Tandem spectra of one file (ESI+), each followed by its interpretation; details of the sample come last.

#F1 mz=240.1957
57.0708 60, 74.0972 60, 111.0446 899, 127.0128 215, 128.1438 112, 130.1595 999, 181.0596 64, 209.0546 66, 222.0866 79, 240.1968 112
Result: C14H26NO2+; most likely C14H25NO2 as [M+H]+. No structure assigned. Retention time: 167 s.
Peaks:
57.0708 = C4H9+
74.0972 = C4H12N+
111.0446 = C6H7O2+
128.1438 = C8H18N+
130.1595 = C8H20N+
240.1968 = C14H26NO2+ precursor
Structure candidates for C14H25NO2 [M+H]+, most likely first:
[5-[(dibutylamino)methyl]furan-2-yl]methanol, CCCCN(CCCC)Cc1ccc(CO)o1 0.11
not listed 0.89

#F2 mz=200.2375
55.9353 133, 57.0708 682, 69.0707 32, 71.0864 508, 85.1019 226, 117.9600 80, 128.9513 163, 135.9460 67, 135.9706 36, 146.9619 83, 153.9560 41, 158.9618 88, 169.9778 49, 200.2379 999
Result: Composition C13H30N+; not identified further. A better scan would help confirm this. Retention time: 167 s.
Peaks:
57.0708 = C4H9+
69.0707 = C5H9+
71.0864 = C5H11+
85.1019 = C6H13+
200.2379 = C13H30N+ precursor

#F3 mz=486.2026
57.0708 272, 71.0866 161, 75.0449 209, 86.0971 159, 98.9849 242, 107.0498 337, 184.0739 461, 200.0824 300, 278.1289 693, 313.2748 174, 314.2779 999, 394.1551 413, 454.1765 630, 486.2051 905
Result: Probably not a sample metabolite as such: calcium adduct ion, CaC18H39N2O8Cl+. Retention time: 168 s.

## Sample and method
Organism or sample type: Mus musculus
Instrument: Q Exactive Plus
Preparation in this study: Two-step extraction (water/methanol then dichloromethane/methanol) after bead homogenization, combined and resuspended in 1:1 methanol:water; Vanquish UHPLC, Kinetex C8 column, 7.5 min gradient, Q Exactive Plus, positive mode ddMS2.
Sample: method: C8 reverse phase, positive polarity, ddMS2, Q Exactive Plus; health: influenza; treatment: influenza A virus infection; material: lung tissue; latitude and longitude as deposited: 35.19 N, 97.44 W; extract: methanol-water then dichloromethane-methanol
Project: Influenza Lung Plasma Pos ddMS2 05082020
